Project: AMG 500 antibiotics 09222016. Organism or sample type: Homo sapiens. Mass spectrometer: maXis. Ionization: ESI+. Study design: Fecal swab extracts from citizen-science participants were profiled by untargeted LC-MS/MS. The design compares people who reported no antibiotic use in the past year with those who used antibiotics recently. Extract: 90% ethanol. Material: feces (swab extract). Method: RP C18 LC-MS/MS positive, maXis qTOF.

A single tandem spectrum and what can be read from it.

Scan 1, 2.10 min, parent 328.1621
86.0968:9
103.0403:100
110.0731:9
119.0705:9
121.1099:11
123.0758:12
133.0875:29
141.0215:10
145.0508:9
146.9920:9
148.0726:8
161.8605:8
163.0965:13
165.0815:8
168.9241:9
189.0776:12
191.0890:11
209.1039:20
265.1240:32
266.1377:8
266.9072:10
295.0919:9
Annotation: By mass alone: 133.0875 C6H13O3+, 103.0403 C4H7O3+, 86.0968 C5H12N+. Commonly read as 133.0875 (polyethylene glycol unit), though other structures fit.
